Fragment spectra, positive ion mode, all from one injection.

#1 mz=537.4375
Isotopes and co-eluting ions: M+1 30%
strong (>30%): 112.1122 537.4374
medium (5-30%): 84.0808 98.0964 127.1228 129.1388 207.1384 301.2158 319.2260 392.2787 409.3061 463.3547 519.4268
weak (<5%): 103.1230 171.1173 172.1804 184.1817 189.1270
Mass differences fit H2O to 519.4268. Fragments with one fitting formula: 171.1173 C13H15+, 129.1388 C7H17N2+, 127.1228 C7H15N2+, 112.1122 C7H14N+, 103.1230 C5H15N2+, 98.0964 C6H12N+, 84.0808 C5H10N+. Commonly read as 84.0808 (lysine or pipecolate immonium), though other structures fit. Ranked ion formulas (unconfirmed): C30H57N4O4+, score 0.29. Eluted at 4.3 min. CE 32.

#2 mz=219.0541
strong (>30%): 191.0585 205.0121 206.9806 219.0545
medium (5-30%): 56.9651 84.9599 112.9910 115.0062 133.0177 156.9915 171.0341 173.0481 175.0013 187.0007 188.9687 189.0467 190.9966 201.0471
Mass differences fit CO to 191.0585. The spectrum may be mixed. Eluted at 4.6 min. CE 32.

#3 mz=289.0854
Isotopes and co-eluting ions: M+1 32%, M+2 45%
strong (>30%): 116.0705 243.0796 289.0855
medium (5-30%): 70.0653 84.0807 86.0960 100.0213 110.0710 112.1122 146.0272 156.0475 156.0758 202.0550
Mass differences fit CH2O2 to 243.0796. Fragments with one fitting formula: 116.0705 C5H10NO2+, 112.1122 C7H14N+, 110.0710 C5H8N3+, 86.0960 C5H12N+, 84.0807 C5H10N+, 70.0653 C4H8N+. Commonly read as 70.0653 (proline immonium), though other structures fit. Eluted at 4.3 min. CE 32.

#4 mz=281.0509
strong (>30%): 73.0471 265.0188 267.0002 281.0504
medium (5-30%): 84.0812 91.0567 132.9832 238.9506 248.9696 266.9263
Reads as siloxane background ion. This scan alone may not settle the call. Eluted at 4.6 min. CE 32.

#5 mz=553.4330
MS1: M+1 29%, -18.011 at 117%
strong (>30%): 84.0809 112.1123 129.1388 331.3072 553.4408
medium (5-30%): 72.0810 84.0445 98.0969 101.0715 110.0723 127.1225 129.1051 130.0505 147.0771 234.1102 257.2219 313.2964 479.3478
Fragments with one fitting formula: 147.0771 C5H11N2O3+, 130.0505 C5H8NO3+, 129.1388 C7H17N2+, 112.1123 C7H14N+, 101.0715 C4H9N2O+, 98.0969 C6H12N+, 84.0809 C5H10N+, 84.0445 C4H6NO+, 72.0810 C4H10N+. Commonly read as 84.0809 (lysine or pipecolate immonium), though other structures fit. Ranked ion formulas (unconfirmed): C30H57N4O5+, score 0.21. Eluted at 4.4 min. CE 32.

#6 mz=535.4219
strong (>30%): 86.0965 [C5H12N+] 110.0716 [C5H8N3+] 112.1121 [C7H14N+] 535.4222 [C30H55N4O4+ precursor]
medium (5-30%): 70.0652 [C4H8N+] 84.0445 [C4H6NO+] 84.0808 [C5H10N+] 98.0966 [C6H12N+] 101.0711 [C4H9N2O+] 127.1237 [C7H15N2+] 129.1387 [C7H17N2+] 147.0774 [C5H11N2O3+] 205.1226 [C13H17O2+] 225.0983 [C9H13N4O3+] 254.1231 317.2117 [C20H29O3+] 407.2896 [C23H39N2O4+ loss of C7H16N2] 461.3422
Best ion formula, uncertain: C30H55N4O4+. This scan alone may not settle the call. The spectrum may be mixed. Eluted at 4.5 min. CE 32.

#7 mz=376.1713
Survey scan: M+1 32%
strong (>30%): 86.0965 [C5H12N+] 88.0393 [C3H6NO2+] 130.0500 [C5H8NO3+] 132.1020 [C6H14NO2+] 201.1235 [C9H17N2O3+ loss of C6H9NO5] 245.0769 [C9H13N2O6+ loss of C6H13NO2] 247.1288 [C10H19N2O5+ loss of C5H7NO3]
medium (5-30%): 70.0290 [C3H4NO+] 84.0445 [C4H6NO+] 141.1023 [C7H13N2O+] 166.0863 [C9H12NO2+] 183.1121 [C9H15N2O2+ loss of C6H11NO6] 187.1077 [C8H15N2O3+ loss of C7H11NO5] 199.0698 212.0914 [C10H14NO4+ loss of C5H12N2O4] 227.0664 [C9H11N2O5+ loss of C6H15NO3] 229.1184 [C10H17N2O4+ loss of C5H9NO4] 376.1723 [C15H26N3O8+ precursor]
[M+H]+ of C15H25N3O8; a weak lead is CC(C)CC(NC(=O)CCC(N)C(=O)O)C(=O)NC(CC(=O)O)C(=O)O or something close to it. Likely class: Carboxylic acids and derivatives. Eluted at 4.7 min. CE 32.

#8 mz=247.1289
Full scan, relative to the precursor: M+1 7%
strong (>30%): 86.0967 [C5H12N+ loss of C5H7NO5] 88.0395 [C3H6NO2+ loss of C7H13NO3] 132.1020 [C6H14NO2+ loss of C4H5NO3] 166.0860 [C9H12NO2+ loss of CH7NO3] 201.1243 [C9H17N2O3+ loss of CH2O2] 212.0915 [C10H14NO4+ loss of H2O + NH3] 247.1308 [C10H19N2O5+ precursor]
medium (5-30%): 69.0701 [C5H9+ loss of C5H10N2O5] 110.0234 [C5H4NO2+ loss of C5H15NO3] 112.1111 136.0756 [C8H10NO+ loss of C2H9NO4] 141.1027 [C7H13N2O+ loss of C3H6O4] 183.1153 184.9116 187.1083 [C8H15N2O3+ loss of C2H4O2] 202.0855 229.1165 232.9260
[M+H]+ of C10H18N2O5; a weak lead is aspartylleucine, CC(C)CC(NC(=O)C(N)CC(=O)O)C(=O)O or something close to it. Likely class: Carboxylic acids and derivatives. Eluted at 4.6 min. CE 32.
Ranked candidates for C10H18N2O5 [M+H]+: aspartylleucine, CC(C)CC(NC(=O)C(N)CC(=O)O)C(=O)O (0.64) | Asp-Ile, CCC(C)C(NC(=O)C(N)CC(=O)O)C(=O)O (0.08) | other (0.28)

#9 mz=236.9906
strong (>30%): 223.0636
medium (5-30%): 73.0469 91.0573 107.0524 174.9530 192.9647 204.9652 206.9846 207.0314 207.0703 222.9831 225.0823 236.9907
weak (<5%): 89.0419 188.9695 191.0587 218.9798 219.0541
Reads as siloxane background ion. The spectrum may be mixed. Eluted at 4.3 min. CE 32.

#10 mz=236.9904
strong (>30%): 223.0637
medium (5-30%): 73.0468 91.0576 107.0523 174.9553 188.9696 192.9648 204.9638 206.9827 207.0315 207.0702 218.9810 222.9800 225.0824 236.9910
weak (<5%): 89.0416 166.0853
Reads as siloxane background ion. The spectrum may be mixed. Eluted at 4.5 min. CE 32.

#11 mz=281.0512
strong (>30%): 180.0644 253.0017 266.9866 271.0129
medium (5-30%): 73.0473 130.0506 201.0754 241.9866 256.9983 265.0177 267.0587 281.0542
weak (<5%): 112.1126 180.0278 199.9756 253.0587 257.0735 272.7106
Reads as siloxane background ion. This scan alone may not settle the call. The spectrum may be mixed. Eluted at 4.3 min. CE 32.

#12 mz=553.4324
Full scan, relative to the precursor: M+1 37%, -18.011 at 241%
strong (>30%): 84.0809 [C5H10N+] 112.1122 [C7H14N+] 129.1389 [C7H17N2+] 331.3059 553.4341 [C30H57N4O5+ precursor]
medium (5-30%): 70.0650 [C4H8N+] 72.0809 [C4H10N+] 84.0446 [C4H6NO+] 98.0968 [C6H12N+] 110.0717 [C5H8N3+] 127.1229 [C7H15N2+] 129.1034 203.2241 [C10H27N4+] 257.2221 [C14H29N2O2+] 313.2967 [C17H37N4O+] 479.3430
weak (<5%): 102.0555 [C4H8NO2+] 239.2139
Best ion formula, uncertain: C30H57N4O5+. This ion alone may not settle the call. Eluted at 4.8 min. CE 32.

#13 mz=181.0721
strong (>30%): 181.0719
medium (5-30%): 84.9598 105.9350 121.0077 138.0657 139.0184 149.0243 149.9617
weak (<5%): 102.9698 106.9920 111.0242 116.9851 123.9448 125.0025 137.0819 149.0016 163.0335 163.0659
Ion C7H9N4O2+, likely [M+H]+ of C7H8N4O2; structure open. The spectrum may be mixed. Eluted at 4.4 min. CE 32.

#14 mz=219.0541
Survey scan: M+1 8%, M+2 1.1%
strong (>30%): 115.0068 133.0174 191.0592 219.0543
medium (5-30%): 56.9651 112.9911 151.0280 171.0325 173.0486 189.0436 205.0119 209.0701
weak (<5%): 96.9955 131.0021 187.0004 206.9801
Reads as calcium adduct ion (CaC7H15O5+). Eluted at 4.3 min. CE 32.

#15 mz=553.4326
strong (>30%): 84.0446 [C4H6NO+] 84.0810 [C5H10N+] 110.0717 [C5H8N3+] 112.1120 [C7H14N+] 129.1026 [C6H13N2O+] 129.1383 [C7H17N2+] 130.0494 [C5H8NO3+] 147.0767 [C5H11N2O3+] 553.4354 [C30H57N4O5+ precursor]
medium (5-30%): 70.0650 [C4H8N+] 72.0808 [C4H10N+] 86.0964 [C5H12N+] 101.0708 [C4H9N2O+] 102.0547 [C4H8NO2+] 136.0760 [C8H10NO+] 217.1235 [C14H17O2+] 331.3057 479.3513
Best ion formula, uncertain: C30H57N4O5+. This ion alone may not settle the call. The spectrum may be mixed. Eluted at 4.6 min. CE 32.

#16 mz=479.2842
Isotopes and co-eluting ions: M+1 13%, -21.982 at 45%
strong (>30%): 251.1367 [C11H20N2NaO3+]
medium (5-30%): 69.0701 [C5H9+] 72.0810 [C4H10N+] 84.0810 [C5H10N+] 112.1123 [C7H14N+] 129.1391 [C7H17N2+] 138.0526 [C5H9NNaO2+] 145.1021 [C11H13+] 154.0840 [C6H13NNaO2+] 169.1011 [C13H13+] 187.1112 [C13H15O+] 205.1226 [C13H17O2+] 317.2123 [C20H29O3+ loss of C2H11N4NaO3]
weak (<5%): 70.0652 98.0964 [C6H12N+] 350.2376 351.2408 407.2881
Ion formula C22H40N4NaO6+; adduct and structure open. This scan alone may not settle the call. Eluted at 4.6 min. CE 32.

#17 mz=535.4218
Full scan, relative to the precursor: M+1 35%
strong (>30%): 112.1122 [C7H14N+] 520.7512 535.4222 [C30H55N4O4+ precursor]
medium (5-30%): 70.0653 [C4H8N+] 84.0809 [C5H10N+] 98.0963 [C6H12N+] 127.1230 [C7H15N2+] 129.1389 [C7H17N2+] 172.1812 [C9H22N3+] 205.1222 [C13H17O2+] 317.2105 407.2890 461.3355
weak (<5%): 103.1234 [C5H15N2+] 110.0720 [C5H8N3+] 169.1012 [C13H13+] 187.1114 [C13H15O+] 390.2660
Best ion formula, uncertain: C30H55N4O4+. Eluted at 4.4 min. CE 32.

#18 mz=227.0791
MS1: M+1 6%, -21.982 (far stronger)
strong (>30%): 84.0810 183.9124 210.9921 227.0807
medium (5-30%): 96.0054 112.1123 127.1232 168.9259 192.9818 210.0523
Ion formula C11H12N2NaO2+; adduct and structure open. This scan alone may not settle the call. Eluted at 4.5 min. CE 32.

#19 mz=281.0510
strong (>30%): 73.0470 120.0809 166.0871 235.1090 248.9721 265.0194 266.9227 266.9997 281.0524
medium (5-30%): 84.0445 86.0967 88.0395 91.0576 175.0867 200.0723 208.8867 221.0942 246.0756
Reads as siloxane background ion. This scan alone may not settle the call. Eluted at 4.7 min. CE 32.

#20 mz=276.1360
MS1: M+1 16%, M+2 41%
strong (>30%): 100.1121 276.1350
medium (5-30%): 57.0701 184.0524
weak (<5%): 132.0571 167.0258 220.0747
Ranked ion formulas (unconfirmed): C12H23NO4P+, score 0.59; C13H23ClNO3+, score 0.38. Under C12H23NO4P+: fragment formulas: 100.1121 C6H14N+, 57.0701 C4H9+. Eluted at 4.6 min. CE 32.

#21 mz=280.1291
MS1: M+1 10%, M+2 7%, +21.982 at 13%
strong (>30%): 87.0553 [C3H7N2O+ loss of C10H11NO3] 120.0811 [C8H10N+ loss of C5H8N2O4] 166.0872 [C9H12NO2+ loss of C4H6N2O2] 175.0872 [C10H11N2O+ loss of C3H7NO3] 180.0646 200.0701 [C12H10NO2+ loss of CH8N2O2] 221.0919 [C11H13N2O3+ loss of C2H5NO] 246.0751 253.0017 263.1028 [C13H15N2O4+ loss of NH3] 266.9824 271.0113
medium (5-30%): 91.0550 [C7H7+ loss of C6H11N3O4] 137.0788 234.1221 248.8993 270.0227 280.1293 [C13H18N3O4+ precursor]
[M+H]+ of C13H17N3O4; probably asparaginyl-phenylalanine, NC(=O)CC(N)C(=O)NC(Cc1ccccc1)C(=O)O or a near isomer. Likely class: Carboxylic acids and derivatives. Eluted at 4.3 min. CE 32.
Ranked candidates for C13H17N3O4 [M+H]+: asparaginyl-phenylalanine, NC(=O)CC(N)C(=O)NC(Cc1ccccc1)C(=O)O (0.47) | other (0.53)

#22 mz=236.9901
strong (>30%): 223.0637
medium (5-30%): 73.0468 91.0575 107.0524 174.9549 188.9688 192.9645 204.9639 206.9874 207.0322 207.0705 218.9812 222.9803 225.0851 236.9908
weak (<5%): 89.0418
Reads as siloxane background ion. The spectrum may be mixed. Eluted at 4.7 min. CE 32.

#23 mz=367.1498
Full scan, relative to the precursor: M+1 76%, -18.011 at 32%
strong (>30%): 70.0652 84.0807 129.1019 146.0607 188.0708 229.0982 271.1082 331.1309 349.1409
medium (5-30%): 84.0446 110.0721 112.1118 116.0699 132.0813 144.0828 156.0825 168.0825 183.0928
Fragments with one fitting formula: 132.0813 C9H10N+, 129.1019 C6H13N2O+, 112.1118 C7H14N+, 84.0807 C5H10N+, 84.0446 C4H6NO+, 70.0652 C4H8N+. Commonly read as 84.0807 (lysine or pipecolate immonium), 84.0446 (glutamate or glutamine fragment), 70.0652 (proline immonium), though other structures fit. Eluted at 4.4 min. CE 32.

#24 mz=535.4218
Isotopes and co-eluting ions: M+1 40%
strong (>30%): 84.0809 [C5H10N+] 112.1123 [C7H14N+] 535.4228 [C30H55N4O4+ precursor]
medium (5-30%): 70.0653 [C4H8N+] 84.0444 [C4H6NO+] 86.0967 [C5H12N+] 98.0966 [C6H12N+] 103.1228 [C5H15N2+] 110.0714 [C5H8N3+] 127.1224 [C7H15N2+] 129.1037 129.1386 [C7H17N2+] 172.1812 [C9H22N3+] 205.1219 [C13H17O2+] 317.2095 [C18H27N3O2+•] 407.2938 461.3351 517.4103 [C30H53N4O3+ loss of H2O]
Best ion formula, uncertain: C30H55N4O4+. Eluted at 4.5 min. CE 32.

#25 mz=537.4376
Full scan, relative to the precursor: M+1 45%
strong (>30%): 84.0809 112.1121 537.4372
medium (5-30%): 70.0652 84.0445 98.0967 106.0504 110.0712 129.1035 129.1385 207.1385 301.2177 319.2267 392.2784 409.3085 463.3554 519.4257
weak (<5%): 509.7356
Fragments with one fitting formula: 129.1385 C7H17N2+, 112.1121 C7H14N+, 110.0712 C5H8N3+, 106.0504 C3H8NO3+, 98.0967 C6H12N+, 84.0809 C5H10N+, 84.0445 C4H6NO+, 70.0652 C4H8N+. Commonly read as 110.0712 (histidine immonium), 84.0809 (lysine or pipecolate immonium), 84.0445 (glutamate or glutamine fragment), though other structures fit. Ranked ion formulas (unconfirmed): C30H57N4O4+, score 0.28. Eluted at 4.4 min. CE 32.

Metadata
Organism or sample type: Homo sapiens
MS platform: Thermo Q Exactive HF-X Orbitrap
Sample: clinical group: low semen quality; birth outcome: Not-live birth; material: seminal plasma; chromatography: Reversed phase; Acquity UPLC HSS T3 C18 (100 x 2.1mm, 1.8um); seminal quality: LSQ
Dataset: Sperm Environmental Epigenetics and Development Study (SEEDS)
